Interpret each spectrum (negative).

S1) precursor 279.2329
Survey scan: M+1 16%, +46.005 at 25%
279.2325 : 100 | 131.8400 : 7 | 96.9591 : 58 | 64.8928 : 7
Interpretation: Ion formula probably C18H31O2-. This scan alone may not settle the call. Elutes at 0.8 min. Energy setting: 40.

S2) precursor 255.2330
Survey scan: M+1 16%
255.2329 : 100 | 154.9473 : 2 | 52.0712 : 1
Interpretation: Ion formula probably C16H31O2-. This scan alone may not settle the call. Elutes at 0.8 min. Energy setting: 40.

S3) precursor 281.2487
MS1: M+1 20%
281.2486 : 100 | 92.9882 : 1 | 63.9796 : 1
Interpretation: Ion formula probably C18H33O2-. This scan alone may not settle the call. Elutes at 0.8 min. Energy setting: 40.

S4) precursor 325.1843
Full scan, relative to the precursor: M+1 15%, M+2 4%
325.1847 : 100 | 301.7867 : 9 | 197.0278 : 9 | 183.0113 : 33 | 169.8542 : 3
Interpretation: C18H29O3S-; most likely C18H30O3S as [M-H]-. No structure assigned. Class: Benzene and substituted derivatives. This scan alone may not settle the call. Elutes at 0.9 min. Energy setting: 40.
Fragment ions: 325.1847: C18H29O3S- precursor; 197.0278: C9H9O3S- (loss of C9H20); 183.0113: C8H7O3S- (loss of C10H22)
Chance of each structure for C18H30O3S [M-H]-: 0.29 Dodecylbenzenesulfonic acid, CCCCCCCCCCCCc1ccc(S(=O)(=O)O)cc1; 0.05 4-dodecan-3-ylbenzenesulfonic acid, CCCCCCCCCC(CC)c1ccc(S(=O)(=O)O)cc1; 0.04 2-dodecylbenzenesulfonic acid, CCCCCCCCCCCCc1ccccc1S(=O)(=O)O; 0.03 3-dodecylbenzenesulfonic acid, CCCCCCCCCCCCc1cccc(S(=O)(=O)O)c1; 0.59 not listed

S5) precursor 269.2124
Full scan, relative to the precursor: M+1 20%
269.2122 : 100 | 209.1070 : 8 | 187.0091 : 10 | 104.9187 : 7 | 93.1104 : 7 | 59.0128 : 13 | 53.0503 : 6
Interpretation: Ion formula probably C16H29O3-. This scan alone may not settle the call. Elutes at 0.9 min. Energy setting: 40.

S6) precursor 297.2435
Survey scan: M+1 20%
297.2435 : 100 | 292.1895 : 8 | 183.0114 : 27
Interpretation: Ion formula C18H33O3-; adduct and structure open. This scan alone may not settle the call. Elutes at 0.9 min. Energy setting: 40.

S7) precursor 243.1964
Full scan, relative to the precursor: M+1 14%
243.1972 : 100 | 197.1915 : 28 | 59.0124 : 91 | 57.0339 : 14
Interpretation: Ion formula C14H27O3-; adduct and structure open. This scan alone may not settle the call. Elutes at 0.7 min. Energy setting: 40.

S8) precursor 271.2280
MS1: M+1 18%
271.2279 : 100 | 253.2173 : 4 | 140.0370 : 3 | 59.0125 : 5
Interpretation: Ion formula probably C16H31O3-. Elutes at 0.8 min. Energy setting: 40.

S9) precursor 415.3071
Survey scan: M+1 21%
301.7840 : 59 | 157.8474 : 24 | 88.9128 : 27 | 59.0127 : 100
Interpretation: Ion formula probably C23H43O6-. This scan alone may not settle the call. Much of the strong signal is not assigned to this ion. Elutes at 0.8 min. Energy setting: 40.

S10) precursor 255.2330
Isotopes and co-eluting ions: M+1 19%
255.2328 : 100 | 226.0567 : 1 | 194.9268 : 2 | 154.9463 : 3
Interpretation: Ion formula probably C16H31O2-. This scan alone may not settle the call. Elutes at 0.9 min. Energy setting: 40.

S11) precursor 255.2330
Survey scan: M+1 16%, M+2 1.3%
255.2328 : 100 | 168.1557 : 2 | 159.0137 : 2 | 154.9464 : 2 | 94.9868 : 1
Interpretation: Ion formula probably C16H31O2-. This scan alone may not settle the call. Elutes at 0.8 min. Energy setting: 40.

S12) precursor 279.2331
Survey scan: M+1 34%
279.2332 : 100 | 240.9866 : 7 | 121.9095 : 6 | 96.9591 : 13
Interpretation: Ion formula probably C18H31O2-. This scan alone may not settle the call. Elutes at 0.8 min. Energy setting: 40.

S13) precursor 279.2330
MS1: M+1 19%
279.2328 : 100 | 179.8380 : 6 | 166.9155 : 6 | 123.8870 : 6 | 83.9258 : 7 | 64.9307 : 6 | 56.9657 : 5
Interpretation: Ion formula probably C18H31O2-. This scan alone may not settle the call. Elutes at 0.9 min. Energy setting: 40.

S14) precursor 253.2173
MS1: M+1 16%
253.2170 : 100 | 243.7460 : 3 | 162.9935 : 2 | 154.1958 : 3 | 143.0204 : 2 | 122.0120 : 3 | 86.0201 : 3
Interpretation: Ion formula probably C16H29O2-. This scan alone may not settle the call. Elutes at 0.8 min. Energy setting: 40.

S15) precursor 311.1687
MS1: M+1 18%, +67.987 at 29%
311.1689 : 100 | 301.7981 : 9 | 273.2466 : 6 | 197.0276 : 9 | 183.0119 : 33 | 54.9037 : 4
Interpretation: C17H27O3S-; most likely C17H28O3S as [M-H]-. No structure assigned. Class: Benzene and substituted derivatives. This scan alone may not settle the call. Elutes at 0.7 min. Energy setting: 40.
Fragment ions: 311.1689: C17H27O3S- precursor; 197.0276: C9H9O3S- (loss of C8H18); 183.0119: C8H7O3S- (loss of C9H20)
Chance of each structure for C17H28O3S [M-H]-: 0.12 4-undecan-3-ylbenzenesulfonic acid, CCCCCCCCC(CC)c1ccc(S(=O)(=O)O)cc1; 0.10 4-undecan-6-ylbenzenesulfonic acid, CCCCCC(CCCCC)c1ccc(S(=O)(=O)O)cc1; 0.06 C11-LAS, CCCCCCC(CCCC)c1ccc(S(=O)(=O)O)cc1; 0.06 4-undecan-2-ylbenzenesulfonic acid, CCCCCCCCCC(C)c1ccc(S(=O)(=O)O)cc1; 0.66 not listed

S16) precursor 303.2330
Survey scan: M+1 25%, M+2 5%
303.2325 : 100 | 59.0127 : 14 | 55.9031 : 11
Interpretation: Ion formula probably C20H31O2-. This scan alone may not settle the call. Elutes at 0.8 min. Energy setting: 40.

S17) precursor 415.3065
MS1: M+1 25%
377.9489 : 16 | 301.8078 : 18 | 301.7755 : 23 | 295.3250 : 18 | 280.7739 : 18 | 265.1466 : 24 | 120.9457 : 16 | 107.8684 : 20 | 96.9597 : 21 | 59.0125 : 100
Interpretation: Ion formula probably C23H43O6-. This scan alone may not settle the call. Much of the strong signal is not assigned to this ion. Elutes at 0.7 min. Energy setting: 40.

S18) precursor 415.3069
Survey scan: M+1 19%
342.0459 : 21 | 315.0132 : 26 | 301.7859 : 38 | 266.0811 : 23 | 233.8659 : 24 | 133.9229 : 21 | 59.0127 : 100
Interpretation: Ion formula probably C23H43O6-. This scan alone may not settle the call. Much of the strong signal is not assigned to this ion. Elutes at 0.9 min. Energy setting: 40.

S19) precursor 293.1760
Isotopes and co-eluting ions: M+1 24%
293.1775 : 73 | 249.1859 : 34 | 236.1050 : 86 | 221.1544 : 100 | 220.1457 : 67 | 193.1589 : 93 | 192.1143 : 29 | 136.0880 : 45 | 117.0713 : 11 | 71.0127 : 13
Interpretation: Precursor loses CO2 to 249.1859. Elutes at 0.8 min. Energy setting: 40.

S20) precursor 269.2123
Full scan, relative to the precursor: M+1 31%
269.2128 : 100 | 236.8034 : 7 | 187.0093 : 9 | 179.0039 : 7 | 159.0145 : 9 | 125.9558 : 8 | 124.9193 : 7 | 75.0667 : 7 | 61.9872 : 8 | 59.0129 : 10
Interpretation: Ion formula probably C16H29O3-. This scan alone may not settle the call. Elutes at 0.7 min. Energy setting: 40.

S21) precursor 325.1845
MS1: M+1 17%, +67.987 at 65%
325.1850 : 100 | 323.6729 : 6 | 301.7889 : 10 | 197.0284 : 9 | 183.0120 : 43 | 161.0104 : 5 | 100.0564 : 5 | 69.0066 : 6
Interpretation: [M-H]- of C18H30O3S; a weak lead is Dodecylbenzenesulfonic acid, CCCCCCCCCCCCc1ccc(S(=O)(=O)O)cc1 or something close to it. Elutes at 0.9 min. Energy setting: 40.
Fragment ions: 325.1850: C18H29O3S- precursor; 197.0284: C9H9O3S- (loss of C9H20); 183.0120: C8H7O3S- (loss of C10H22)
Chance of each structure for C18H30O3S [M-H]-: 0.55 Dodecylbenzenesulfonic acid, CCCCCCCCCCCCc1ccc(S(=O)(=O)O)cc1; 0.45 not listed

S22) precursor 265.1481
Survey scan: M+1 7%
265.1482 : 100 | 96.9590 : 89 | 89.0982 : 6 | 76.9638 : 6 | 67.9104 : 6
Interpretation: [M-H]- of C12H26O4S; probably Dodecyl sulfate, CCCCCCCCCCCCOS(=O)(=O)O or a near isomer. Class: Organic sulfuric acids and derivatives. This scan alone may not settle the call. Elutes at 0.9 min. Energy setting: 40.
Fragment ions: 265.1482: C12H25O4S- precursor; 96.9590: HO4S- (loss of C12H24)
Chance of each structure for C12H26O4S [M-H]-: 0.74 Dodecyl sulfate, CCCCCCCCCCCCOS(=O)(=O)O; 0.26 not listed

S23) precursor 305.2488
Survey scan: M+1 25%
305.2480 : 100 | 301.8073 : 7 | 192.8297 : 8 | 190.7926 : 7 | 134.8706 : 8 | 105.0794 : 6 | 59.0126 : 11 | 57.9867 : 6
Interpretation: Ion formula probably C20H33O2-. This scan alone may not settle the call. Elutes at 1.0 min. Energy setting: 40.

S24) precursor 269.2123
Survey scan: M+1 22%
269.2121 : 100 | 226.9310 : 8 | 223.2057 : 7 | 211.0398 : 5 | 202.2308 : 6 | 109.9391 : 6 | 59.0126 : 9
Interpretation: Ion formula probably C16H29O3-. This scan alone may not settle the call. Elutes at 0.8 min. Energy setting: 40.

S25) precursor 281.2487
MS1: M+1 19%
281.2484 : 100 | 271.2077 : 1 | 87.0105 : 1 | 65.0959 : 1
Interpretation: Ion formula probably C18H33O2-. This scan alone may not settle the call. Elutes at 0.8 min. Energy setting: 40.

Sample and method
Organism or sample type: Homo sapiens
Mass spectrometer: Thermo Q Exactive HF hybrid Orbitrap
Preparation in this study: Cells washed in PBS, scraped, extracted in ice-cold methanol with internal lipid standards; HILIC metabolomics and lipidomics on Q Exactive HF, positive and negative mode separately, full MS-ddMS2.
Run details: material: A549 cells; time: 4 days; treatment: mock infection (DMEM only); strain: A549
Data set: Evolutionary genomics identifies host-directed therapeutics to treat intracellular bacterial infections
